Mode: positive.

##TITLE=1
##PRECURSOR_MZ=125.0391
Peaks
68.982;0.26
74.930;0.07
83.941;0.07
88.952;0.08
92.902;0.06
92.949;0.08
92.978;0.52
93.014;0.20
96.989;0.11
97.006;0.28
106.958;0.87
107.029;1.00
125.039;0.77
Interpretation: Probably not a sample metabolite as such: aluminium adduct ion, AlC2H10O4+. RT = 3.7 min

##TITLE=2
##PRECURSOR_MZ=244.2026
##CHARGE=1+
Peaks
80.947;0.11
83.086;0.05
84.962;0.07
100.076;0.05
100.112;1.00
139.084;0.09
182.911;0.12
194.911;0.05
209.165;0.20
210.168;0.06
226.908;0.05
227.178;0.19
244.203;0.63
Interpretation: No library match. Candidate ion formulas, none certain: C12H26N3O2+ (score 0.56, explains 33%). Top candidate: [M+H]+ of C12H25N3O2. If C12H26N3O2+: assigned ions: 209.165 C12H21N2O+, 100.112 C6H14N+, 100.076 C5H10NO+, 83.086 C6H11+. Neutral losses: H2O + NH3 to 209.165. RT = 3.7 min

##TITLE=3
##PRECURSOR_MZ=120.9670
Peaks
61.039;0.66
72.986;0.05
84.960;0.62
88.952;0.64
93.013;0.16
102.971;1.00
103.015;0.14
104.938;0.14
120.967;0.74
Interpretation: Reads as inorganic or metal-containing ion. RT = 4.0 min

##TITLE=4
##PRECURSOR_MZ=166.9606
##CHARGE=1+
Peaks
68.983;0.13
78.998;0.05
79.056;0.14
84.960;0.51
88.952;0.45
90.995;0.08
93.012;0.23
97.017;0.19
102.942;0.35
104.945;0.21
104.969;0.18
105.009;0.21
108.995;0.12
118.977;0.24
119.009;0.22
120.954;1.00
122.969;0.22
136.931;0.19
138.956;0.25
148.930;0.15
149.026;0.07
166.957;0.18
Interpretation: Reads as inorganic or metal-containing ion. RT = 3.8 min

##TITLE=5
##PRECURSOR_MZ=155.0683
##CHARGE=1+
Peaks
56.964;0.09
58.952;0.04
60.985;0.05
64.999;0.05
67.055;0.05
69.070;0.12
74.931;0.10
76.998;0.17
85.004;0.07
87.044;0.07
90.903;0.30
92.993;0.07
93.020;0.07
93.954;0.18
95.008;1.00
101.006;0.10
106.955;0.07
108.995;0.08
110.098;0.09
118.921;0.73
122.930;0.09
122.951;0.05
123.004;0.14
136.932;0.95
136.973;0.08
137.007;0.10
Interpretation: Tentative composition C6H12NaO3+. This ion alone may not settle the call. Much of the strong signal is not assigned to this ion. RT = 3.8 min

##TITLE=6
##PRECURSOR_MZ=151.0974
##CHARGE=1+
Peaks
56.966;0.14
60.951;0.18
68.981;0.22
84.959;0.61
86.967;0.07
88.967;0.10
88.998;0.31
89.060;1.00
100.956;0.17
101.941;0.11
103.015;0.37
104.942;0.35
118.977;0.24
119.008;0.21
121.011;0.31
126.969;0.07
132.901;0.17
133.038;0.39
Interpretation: Ion C6H15O4+, likely [M+H]+ of C6H14O4; structure open. Much of the strong signal is not assigned to this ion. RT = 3.7 min

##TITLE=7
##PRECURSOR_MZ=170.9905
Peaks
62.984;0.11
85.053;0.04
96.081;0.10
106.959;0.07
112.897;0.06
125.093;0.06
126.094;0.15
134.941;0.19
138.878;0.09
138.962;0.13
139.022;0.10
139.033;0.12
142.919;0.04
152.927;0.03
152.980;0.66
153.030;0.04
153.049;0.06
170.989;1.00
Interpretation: Composition C4H4NaO6+; not identified further. A better scan would help confirm this. RT = 3.7 min

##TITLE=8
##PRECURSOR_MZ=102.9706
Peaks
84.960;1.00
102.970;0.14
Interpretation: Reads as inorganic or metal-containing ion. RT = 3.7 min

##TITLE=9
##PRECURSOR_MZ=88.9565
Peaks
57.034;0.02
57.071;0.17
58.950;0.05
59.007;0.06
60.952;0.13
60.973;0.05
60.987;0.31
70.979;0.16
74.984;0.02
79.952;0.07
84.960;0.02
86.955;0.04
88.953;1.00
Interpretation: Reads as inorganic or metal-containing ion. RT = 3.8 min

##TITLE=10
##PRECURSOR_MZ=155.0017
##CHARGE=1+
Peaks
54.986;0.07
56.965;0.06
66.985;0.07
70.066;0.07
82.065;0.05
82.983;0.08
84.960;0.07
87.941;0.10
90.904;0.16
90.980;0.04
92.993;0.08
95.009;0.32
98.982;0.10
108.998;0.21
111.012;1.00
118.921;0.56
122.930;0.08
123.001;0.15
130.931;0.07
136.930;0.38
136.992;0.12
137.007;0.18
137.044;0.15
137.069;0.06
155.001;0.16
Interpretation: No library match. Formula: undetermined. Neutral losses: H2O to 136.992, CO2 to 111.012. RT = 3.6 min

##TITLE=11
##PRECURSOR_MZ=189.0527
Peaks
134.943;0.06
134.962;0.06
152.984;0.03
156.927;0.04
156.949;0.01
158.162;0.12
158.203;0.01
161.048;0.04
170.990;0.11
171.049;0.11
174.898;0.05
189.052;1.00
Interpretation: Tentative composition C6H14KO4+. This ion alone may not settle the call. RT = 3.7 min

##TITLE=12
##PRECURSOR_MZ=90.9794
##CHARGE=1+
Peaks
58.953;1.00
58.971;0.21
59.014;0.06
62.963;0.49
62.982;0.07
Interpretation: Reads as inorganic or metal-containing ion. RT = 4.0 min

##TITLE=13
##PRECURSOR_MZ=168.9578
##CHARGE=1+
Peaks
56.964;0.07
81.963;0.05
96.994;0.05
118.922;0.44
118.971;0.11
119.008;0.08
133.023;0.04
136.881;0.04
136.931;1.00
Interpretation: Reads as inorganic or metal-containing ion. RT = 4.0 min

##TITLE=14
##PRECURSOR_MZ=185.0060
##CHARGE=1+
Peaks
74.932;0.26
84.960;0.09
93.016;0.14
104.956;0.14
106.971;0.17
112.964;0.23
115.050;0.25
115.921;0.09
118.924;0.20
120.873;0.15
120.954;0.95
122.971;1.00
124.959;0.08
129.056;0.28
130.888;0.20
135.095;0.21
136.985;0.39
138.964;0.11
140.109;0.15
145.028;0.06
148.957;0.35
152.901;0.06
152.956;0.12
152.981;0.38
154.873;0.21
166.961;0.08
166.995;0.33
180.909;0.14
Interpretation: Reads as inorganic or metal-containing ion. RT = 3.9 min

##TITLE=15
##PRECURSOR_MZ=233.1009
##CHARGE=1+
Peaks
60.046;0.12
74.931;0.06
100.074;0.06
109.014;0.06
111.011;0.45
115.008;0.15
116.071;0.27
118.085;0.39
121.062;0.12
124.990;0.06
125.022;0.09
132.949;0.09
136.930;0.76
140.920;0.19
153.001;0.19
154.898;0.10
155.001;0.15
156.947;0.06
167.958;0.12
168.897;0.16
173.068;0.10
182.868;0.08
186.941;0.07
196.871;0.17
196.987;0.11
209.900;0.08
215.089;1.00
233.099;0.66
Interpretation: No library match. Formula: undetermined. Neutral losses: H2O to 215.089. RT = 4.0 min

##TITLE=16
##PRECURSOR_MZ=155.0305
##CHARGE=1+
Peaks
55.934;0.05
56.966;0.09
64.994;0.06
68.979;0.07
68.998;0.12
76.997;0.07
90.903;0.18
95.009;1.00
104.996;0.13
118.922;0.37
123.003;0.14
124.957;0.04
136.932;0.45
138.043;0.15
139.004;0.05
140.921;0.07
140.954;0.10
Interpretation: Reads as inorganic or metal-containing ion. A better scan would help confirm this. RT = 3.8 min

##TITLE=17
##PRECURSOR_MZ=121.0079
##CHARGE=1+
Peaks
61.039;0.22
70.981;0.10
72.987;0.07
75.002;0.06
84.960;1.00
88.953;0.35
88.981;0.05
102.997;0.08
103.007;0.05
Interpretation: Reads as inorganic or metal-containing ion. A better scan would help confirm this. RT = 3.8 min

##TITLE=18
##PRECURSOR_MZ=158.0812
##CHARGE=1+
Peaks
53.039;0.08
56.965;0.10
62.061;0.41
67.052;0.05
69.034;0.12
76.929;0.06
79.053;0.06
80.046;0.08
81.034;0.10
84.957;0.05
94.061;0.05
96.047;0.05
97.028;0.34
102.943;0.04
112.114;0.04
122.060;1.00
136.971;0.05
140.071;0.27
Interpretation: Ion C7H12NO3+, likely [M+H]+ of C7H11NO3; structure open. RT = 3.8 min.
Peaks:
- m/z 140.071 C7H10NO2+
- m/z 122.060 C7H8NO+
- m/z 97.028 C5H5O2+
- m/z 81.034 C5H5O+
- m/z 79.053 C6H7+
- m/z 69.034 C4H5O+
- m/z 62.061 C2H8NO+
- m/z 53.039 C4H5+

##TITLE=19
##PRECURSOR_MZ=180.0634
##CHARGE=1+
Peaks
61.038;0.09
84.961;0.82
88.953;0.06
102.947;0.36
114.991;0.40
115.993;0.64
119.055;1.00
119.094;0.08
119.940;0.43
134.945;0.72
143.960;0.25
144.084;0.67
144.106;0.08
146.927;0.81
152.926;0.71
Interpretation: Tentative composition C7H11NNaO3+. This ion alone may not settle the call. Much of the strong signal is not assigned to this ion. RT = 3.8 min

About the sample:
Species: Mus musculus
Instrument: 6545 Q-TOF LC/MS
Latitude and longitude as deposited: 40.00 N, 83.02 W
Material: bronchoalveolar lavage fluid
Health: ARDS
Extract: chloroform-methanol-water (1:3:1)
Treatment: ARDS, sham treatment
Data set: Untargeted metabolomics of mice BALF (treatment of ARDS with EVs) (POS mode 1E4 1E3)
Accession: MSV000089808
